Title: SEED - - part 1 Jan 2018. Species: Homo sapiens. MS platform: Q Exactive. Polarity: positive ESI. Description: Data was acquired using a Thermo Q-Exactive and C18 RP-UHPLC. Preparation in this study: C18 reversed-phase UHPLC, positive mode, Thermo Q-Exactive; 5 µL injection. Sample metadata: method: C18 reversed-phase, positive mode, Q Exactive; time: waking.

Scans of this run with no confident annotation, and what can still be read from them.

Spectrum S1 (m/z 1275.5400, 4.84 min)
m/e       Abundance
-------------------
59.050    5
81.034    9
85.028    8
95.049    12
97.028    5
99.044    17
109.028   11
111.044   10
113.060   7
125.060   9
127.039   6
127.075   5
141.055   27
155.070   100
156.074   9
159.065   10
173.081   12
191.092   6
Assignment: Fragments with one fitting formula: 173.081 C8H13O4+, 155.070 C8H11O3+, 141.055 C7H9O3+, 127.075 C7H11O2+, 127.039 C6H7O3+, 125.060 C7H9O2+, 113.060 C6H9O2+, 111.044 C6H7O2+, 109.028 C6H5O2+, 99.044 C5H7O2+, 97.028 C5H5O2+, 95.049 C6H7O+, 85.028 C4H5O2+, 81.034 C5H5O+.

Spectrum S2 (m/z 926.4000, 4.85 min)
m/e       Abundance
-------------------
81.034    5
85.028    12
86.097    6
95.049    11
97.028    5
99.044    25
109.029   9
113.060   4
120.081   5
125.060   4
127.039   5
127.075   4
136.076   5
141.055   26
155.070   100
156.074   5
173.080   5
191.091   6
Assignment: Fragments with one fitting formula: 155.070 C8H11O3+, 141.055 C7H9O3+, 136.076 C8H10NO+, 109.029 C6H5O2+, 99.044 C5H7O2+, 97.028 C5H5O2+, 95.049 C6H7O+, 86.097 C5H12N+, 85.028 C4H5O2+, 81.034 C5H5O+.

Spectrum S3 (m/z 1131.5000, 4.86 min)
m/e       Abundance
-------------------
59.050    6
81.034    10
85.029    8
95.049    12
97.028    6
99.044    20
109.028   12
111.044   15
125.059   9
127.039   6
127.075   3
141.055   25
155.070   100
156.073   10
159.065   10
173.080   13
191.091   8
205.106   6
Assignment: Fragments with one fitting formula: 155.070 C8H11O3+, 141.055 C7H9O3+, 127.039 C6H7O3+, 125.059 C7H9O2+, 111.044 C6H7O2+, 109.028 C6H5O2+, 99.044 C5H7O2+, 97.028 C5H5O2+, 95.049 C6H7O+, 85.029 C4H5O2+, 81.034 C5H5O+, 59.050 C3H7O+.

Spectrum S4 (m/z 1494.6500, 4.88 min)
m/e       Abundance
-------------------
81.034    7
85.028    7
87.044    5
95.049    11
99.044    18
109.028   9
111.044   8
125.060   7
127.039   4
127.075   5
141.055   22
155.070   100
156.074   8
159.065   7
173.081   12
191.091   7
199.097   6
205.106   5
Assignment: Fragments with one fitting formula: 173.081 C8H13O4+, 159.065 C7H11O4+, 155.070 C8H11O3+, 141.055 C7H9O3+, 125.060 C7H9O2+, 111.044 C6H7O2+, 109.028 C6H5O2+, 99.044 C5H7O2+, 95.049 C6H7O+, 85.028 C4H5O2+, 81.034 C5H5O+.

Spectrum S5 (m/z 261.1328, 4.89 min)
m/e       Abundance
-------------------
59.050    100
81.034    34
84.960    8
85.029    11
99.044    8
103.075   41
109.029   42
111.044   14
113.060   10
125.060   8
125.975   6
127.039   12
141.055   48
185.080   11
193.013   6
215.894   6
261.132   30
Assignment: Tentative composition C12H21O6+.
Annotated peaks: 59.050: C3H7O+; 81.034: C5H5O+; 85.029: C4H5O2+; 99.044: C5H7O2+; 103.075: C5H11O2+; 109.029: C6H5O2+; 111.044: C6H7O2+; 113.060: C6H9O2+; 125.060: C7H9O2+; 127.039: C6H7O3+; 141.055: C7H9O3+; 185.080: C9H13O4+; 261.132: C12H21O6+ (precursor)

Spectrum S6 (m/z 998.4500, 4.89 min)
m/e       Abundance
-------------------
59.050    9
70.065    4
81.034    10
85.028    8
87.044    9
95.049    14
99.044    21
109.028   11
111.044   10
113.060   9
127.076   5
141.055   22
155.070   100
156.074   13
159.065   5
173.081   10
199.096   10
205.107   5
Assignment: Fragments with one fitting formula: 173.081 C8H13O4+, 155.070 C8H11O3+, 141.055 C7H9O3+, 113.060 C6H9O2+, 111.044 C6H7O2+, 109.028 C6H5O2+, 99.044 C5H7O2+, 95.049 C6H7O+, 87.044 C4H7O2+, 85.028 C4H5O2+, 81.034 C5H5O+, 59.050 C3H7O+.

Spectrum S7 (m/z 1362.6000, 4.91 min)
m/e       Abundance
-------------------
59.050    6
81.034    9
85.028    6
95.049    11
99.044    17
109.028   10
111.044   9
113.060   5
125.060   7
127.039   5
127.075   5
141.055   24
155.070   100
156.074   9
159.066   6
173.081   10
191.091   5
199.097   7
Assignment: Fragments with one fitting formula: 173.081 C8H13O4+, 159.066 C7H11O4+, 155.070 C8H11O3+, 141.055 C7H9O3+, 125.060 C7H9O2+, 113.060 C6H9O2+, 111.044 C6H7O2+, 109.028 C6H5O2+, 99.044 C5H7O2+, 95.049 C6H7O+, 85.028 C4H5O2+, 81.034 C5H5O+, 59.050 C3H7O+.

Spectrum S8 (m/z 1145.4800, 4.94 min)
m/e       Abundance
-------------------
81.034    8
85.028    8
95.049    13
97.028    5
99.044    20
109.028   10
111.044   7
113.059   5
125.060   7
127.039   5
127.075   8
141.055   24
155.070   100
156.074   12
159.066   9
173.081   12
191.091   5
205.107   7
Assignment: Fragments with one fitting formula: 173.081 C8H13O4+, 159.066 C7H11O4+, 155.070 C8H11O3+, 141.055 C7H9O3+, 127.075 C7H11O2+, 127.039 C6H7O3+, 125.060 C7H9O2+, 111.044 C6H7O2+, 109.028 C6H5O2+, 99.044 C5H7O2+, 95.049 C6H7O+, 85.028 C4H5O2+, 81.034 C5H5O+.

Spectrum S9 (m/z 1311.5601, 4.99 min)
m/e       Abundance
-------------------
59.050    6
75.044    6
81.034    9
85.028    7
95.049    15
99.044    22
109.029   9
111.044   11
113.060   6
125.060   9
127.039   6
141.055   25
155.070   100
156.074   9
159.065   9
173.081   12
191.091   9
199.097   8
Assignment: Fragments with one fitting formula: 173.081 C8H13O4+, 159.065 C7H11O4+, 155.070 C8H11O3+, 141.055 C7H9O3+, 127.039 C6H7O3+, 125.060 C7H9O2+, 113.060 C6H9O2+, 111.044 C6H7O2+, 109.029 C6H5O2+, 99.044 C5H7O2+, 95.049 C6H7O+, 85.028 C4H5O2+, 81.034 C5H5O+, 75.044 C3H7O2+, 59.050 C3H7O+.

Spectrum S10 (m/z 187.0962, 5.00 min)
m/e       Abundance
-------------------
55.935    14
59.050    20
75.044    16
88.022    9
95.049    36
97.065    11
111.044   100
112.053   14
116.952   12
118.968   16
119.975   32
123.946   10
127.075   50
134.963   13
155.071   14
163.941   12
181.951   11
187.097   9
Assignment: Likely formula C9H14O4 ([M+H]+, ion C9H15O4+).
Annotated peaks: 59.050: C3H7O+; 75.044: C3H7O2+; 95.049: C6H7O+; 97.065: C6H9O+; 111.044: C6H7O2+; 127.075: C7H11O2+; 155.071: C8H11O3+; 187.097: C9H15O4+ (precursor)

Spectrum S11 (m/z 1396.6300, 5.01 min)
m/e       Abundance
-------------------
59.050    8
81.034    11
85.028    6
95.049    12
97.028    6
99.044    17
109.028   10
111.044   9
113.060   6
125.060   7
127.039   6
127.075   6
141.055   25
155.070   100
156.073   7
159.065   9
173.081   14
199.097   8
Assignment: Fragments with one fitting formula: 173.081 C8H13O4+, 159.065 C7H11O4+, 155.070 C8H11O3+, 141.055 C7H9O3+, 127.075 C7H11O2+, 127.039 C6H7O3+, 125.060 C7H9O2+, 113.060 C6H9O2+, 111.044 C6H7O2+, 109.028 C6H5O2+, 99.044 C5H7O2+, 97.028 C5H5O2+, 95.049 C6H7O+, 85.028 C4H5O2+, 81.034 C5H5O+, 59.050 C3H7O+.

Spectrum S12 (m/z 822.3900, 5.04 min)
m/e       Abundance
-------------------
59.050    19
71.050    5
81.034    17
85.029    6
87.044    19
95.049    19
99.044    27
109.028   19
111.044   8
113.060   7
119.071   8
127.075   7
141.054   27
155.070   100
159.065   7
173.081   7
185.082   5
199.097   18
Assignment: Fragments with one fitting formula: 173.081 C8H13O4+, 159.065 C7H11O4+, 155.070 C8H11O3+, 127.075 C7H11O2+, 119.071 C5H11O3+, 113.060 C6H9O2+, 111.044 C6H7O2+, 109.028 C6H5O2+, 99.044 C5H7O2+, 95.049 C6H7O+, 87.044 C4H7O2+, 85.029 C4H5O2+, 81.034 C5H5O+, 71.050 C4H7O+, 59.050 C3H7O+.

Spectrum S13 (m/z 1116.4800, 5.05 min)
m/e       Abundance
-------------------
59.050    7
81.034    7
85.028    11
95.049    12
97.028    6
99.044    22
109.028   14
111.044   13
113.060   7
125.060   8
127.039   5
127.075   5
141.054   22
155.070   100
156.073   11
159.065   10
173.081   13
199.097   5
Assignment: Fragments with one fitting formula: 155.070 C8H11O3+, 141.054 C7H9O3+, 127.075 C7H11O2+, 127.039 C6H7O3+, 125.060 C7H9O2+, 113.060 C6H9O2+, 111.044 C6H7O2+, 109.028 C6H5O2+, 99.044 C5H7O2+, 97.028 C5H5O2+, 95.049 C6H7O+, 85.028 C4H5O2+, 81.034 C5H5O+, 59.050 C3H7O+.

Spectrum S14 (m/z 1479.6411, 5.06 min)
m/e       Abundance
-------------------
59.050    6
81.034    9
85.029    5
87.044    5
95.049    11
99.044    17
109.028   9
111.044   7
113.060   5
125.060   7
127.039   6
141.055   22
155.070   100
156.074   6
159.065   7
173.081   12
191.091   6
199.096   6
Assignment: Fragments with one fitting formula: 173.081 C8H13O4+, 159.065 C7H11O4+, 155.070 C8H11O3+, 141.055 C7H9O3+, 127.039 C6H7O3+, 125.060 C7H9O2+, 113.060 C6H9O2+, 111.044 C6H7O2+, 109.028 C6H5O2+, 99.044 C5H7O2+, 95.049 C6H7O+, 81.034 C5H5O+, 59.050 C3H7O+.

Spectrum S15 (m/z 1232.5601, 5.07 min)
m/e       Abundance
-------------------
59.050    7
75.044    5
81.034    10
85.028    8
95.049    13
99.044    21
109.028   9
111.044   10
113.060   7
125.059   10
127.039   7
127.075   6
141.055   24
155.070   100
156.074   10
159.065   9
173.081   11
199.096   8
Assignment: Fragments with one fitting formula: 159.065 C7H11O4+, 155.070 C8H11O3+, 141.055 C7H9O3+, 127.075 C7H11O2+, 127.039 C6H7O3+, 113.060 C6H9O2+, 111.044 C6H7O2+, 109.028 C6H5O2+, 99.044 C5H7O2+, 95.049 C6H7O+, 85.028 C4H5O2+, 81.034 C5H5O+, 75.044 C3H7O2+, 59.050 C3H7O+.

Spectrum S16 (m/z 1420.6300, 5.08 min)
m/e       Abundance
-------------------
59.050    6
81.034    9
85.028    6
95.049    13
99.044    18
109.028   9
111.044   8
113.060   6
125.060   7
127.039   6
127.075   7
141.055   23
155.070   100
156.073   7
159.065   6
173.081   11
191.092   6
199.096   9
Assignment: Fragments with one fitting formula: 173.081 C8H13O4+, 159.065 C7H11O4+, 155.070 C8H11O3+, 141.055 C7H9O3+, 127.075 C7H11O2+, 127.039 C6H7O3+, 125.060 C7H9O2+, 113.060 C6H9O2+, 111.044 C6H7O2+, 109.028 C6H5O2+, 99.044 C5H7O2+, 95.049 C6H7O+, 85.028 C4H5O2+, 81.034 C5H5O+, 59.050 C3H7O+.

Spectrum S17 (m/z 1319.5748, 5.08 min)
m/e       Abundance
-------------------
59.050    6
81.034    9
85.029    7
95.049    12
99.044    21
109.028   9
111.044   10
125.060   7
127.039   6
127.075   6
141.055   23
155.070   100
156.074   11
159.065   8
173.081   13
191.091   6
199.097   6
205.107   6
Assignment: Fragments with one fitting formula: 173.081 C8H13O4+, 159.065 C7H11O4+, 155.070 C8H11O3+, 141.055 C7H9O3+, 127.075 C7H11O2+, 127.039 C6H7O3+, 125.060 C7H9O2+, 111.044 C6H7O2+, 109.028 C6H5O2+, 99.044 C5H7O2+, 95.049 C6H7O+, 85.029 C4H5O2+, 81.034 C5H5O+, 59.050 C3H7O+.

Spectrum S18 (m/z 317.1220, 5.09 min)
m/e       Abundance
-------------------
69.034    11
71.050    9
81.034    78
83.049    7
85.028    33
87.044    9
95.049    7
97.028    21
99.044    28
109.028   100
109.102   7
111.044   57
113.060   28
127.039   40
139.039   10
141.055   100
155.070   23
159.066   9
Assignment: Tentative composition C14H21O8+.
Annotated peaks: 69.034: C4H5O+; 71.050: C4H7O+; 81.034: C5H5O+; 83.049: C5H7O+; 85.028: C4H5O2+; 87.044: C4H7O2+; 95.049: C6H7O+; 97.028: C5H5O2+; 99.044: C5H7O2+; 109.028: C6H5O2+; 109.102: C8H13+; 111.044: C6H7O2+; 113.060: C6H9O2+; 127.039: C6H7O3+; 139.039: C7H7O3+; 141.055: C7H9O3+; 155.070: C8H11O3+; 159.066: C7H11O4+

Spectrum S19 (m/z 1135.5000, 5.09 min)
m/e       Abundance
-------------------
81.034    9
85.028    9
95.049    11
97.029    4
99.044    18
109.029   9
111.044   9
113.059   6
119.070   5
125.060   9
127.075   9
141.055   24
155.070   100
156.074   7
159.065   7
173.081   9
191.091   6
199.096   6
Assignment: Fragments with one fitting formula: 173.081 C8H13O4+, 159.065 C7H11O4+, 155.070 C8H11O3+, 141.055 C7H9O3+, 127.075 C7H11O2+, 125.060 C7H9O2+, 113.059 C6H9O2+, 111.044 C6H7O2+, 109.029 C6H5O2+, 99.044 C5H7O2+, 95.049 C6H7O+, 85.028 C4H5O2+, 81.034 C5H5O+.

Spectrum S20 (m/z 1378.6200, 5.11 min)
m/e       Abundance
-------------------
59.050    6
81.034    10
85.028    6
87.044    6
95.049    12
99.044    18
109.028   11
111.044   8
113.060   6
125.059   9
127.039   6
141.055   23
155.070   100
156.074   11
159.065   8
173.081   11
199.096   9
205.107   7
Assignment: Fragments with one fitting formula: 173.081 C8H13O4+, 159.065 C7H11O4+, 155.070 C8H11O3+, 141.055 C7H9O3+, 127.039 C6H7O3+, 125.059 C7H9O2+, 113.060 C6H9O2+, 111.044 C6H7O2+, 109.028 C6H5O2+, 99.044 C5H7O2+, 95.049 C6H7O+, 87.044 C4H7O2+, 85.028 C4H5O2+, 81.034 C5H5O+, 59.050 C3H7O+.

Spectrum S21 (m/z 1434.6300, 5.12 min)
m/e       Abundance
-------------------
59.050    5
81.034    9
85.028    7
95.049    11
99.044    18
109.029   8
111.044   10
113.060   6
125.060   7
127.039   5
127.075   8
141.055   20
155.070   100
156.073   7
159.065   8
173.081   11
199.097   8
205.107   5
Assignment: Fragments with one fitting formula: 173.081 C8H13O4+, 159.065 C7H11O4+, 155.070 C8H11O3+, 141.055 C7H9O3+, 127.075 C7H11O2+, 125.060 C7H9O2+, 113.060 C6H9O2+, 111.044 C6H7O2+, 109.029 C6H5O2+, 99.044 C5H7O2+, 95.049 C6H7O+, 85.028 C4H5O2+, 81.034 C5H5O+.

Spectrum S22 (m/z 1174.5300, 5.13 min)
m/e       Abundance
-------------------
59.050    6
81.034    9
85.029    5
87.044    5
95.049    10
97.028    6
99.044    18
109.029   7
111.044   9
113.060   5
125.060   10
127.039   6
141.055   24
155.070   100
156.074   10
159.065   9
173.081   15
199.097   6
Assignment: Fragments with one fitting formula: 173.081 C8H13O4+, 159.065 C7H11O4+, 155.070 C8H11O3+, 141.055 C7H9O3+, 127.039 C6H7O3+, 125.060 C7H9O2+, 113.060 C6H9O2+, 111.044 C6H7O2+, 109.029 C6H5O2+, 99.044 C5H7O2+, 97.028 C5H5O2+, 95.049 C6H7O+, 85.029 C4H5O2+, 81.034 C5H5O+, 59.050 C3H7O+.

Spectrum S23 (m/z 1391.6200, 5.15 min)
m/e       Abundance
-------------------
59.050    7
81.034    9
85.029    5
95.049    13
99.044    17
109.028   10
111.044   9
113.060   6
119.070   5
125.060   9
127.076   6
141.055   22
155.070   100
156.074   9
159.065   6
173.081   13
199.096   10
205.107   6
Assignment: Fragments with one fitting formula: 173.081 C8H13O4+, 159.065 C7H11O4+, 155.070 C8H11O3+, 141.055 C7H9O3+, 127.076 C7H11O2+, 125.060 C7H9O2+, 119.070 C5H11O3+, 113.060 C6H9O2+, 111.044 C6H7O2+, 109.028 C6H5O2+, 99.044 C5H7O2+, 95.049 C6H7O+, 85.029 C4H5O2+, 81.034 C5H5O+, 59.050 C3H7O+.

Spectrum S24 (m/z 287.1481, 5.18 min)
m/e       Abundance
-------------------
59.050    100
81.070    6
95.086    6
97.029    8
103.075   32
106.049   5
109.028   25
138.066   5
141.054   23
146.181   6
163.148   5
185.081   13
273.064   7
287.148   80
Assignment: Candidate ion formulas, none certain: C14H23O6+ (80% of fragment height). If right, neutral C14H22O6, [M+H]+. Under C14H23O6+: assigned ions: 185.081 C9H13O4+, 163.148 C12H19+, 141.054 C7H9O3+, 109.028 C6H5O2+, 103.075 C5H11O2+, 97.029 C5H5O2+, 95.086 C7H11+, 81.070 C6H9+, 59.050 C3H7O+.

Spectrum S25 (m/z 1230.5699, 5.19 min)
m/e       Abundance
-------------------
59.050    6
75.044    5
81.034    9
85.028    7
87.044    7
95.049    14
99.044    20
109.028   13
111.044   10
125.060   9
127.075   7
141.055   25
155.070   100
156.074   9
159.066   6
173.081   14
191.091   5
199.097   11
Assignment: Fragments with one fitting formula: 173.081 C8H13O4+, 155.070 C8H11O3+, 141.055 C7H9O3+, 127.075 C7H11O2+, 125.060 C7H9O2+, 111.044 C6H7O2+, 109.028 C6H5O2+, 99.044 C5H7O2+, 95.049 C6H7O+, 87.044 C4H7O2+, 85.028 C4H5O2+, 81.034 C5H5O+, 75.044 C3H7O2+, 59.050 C3H7O+.
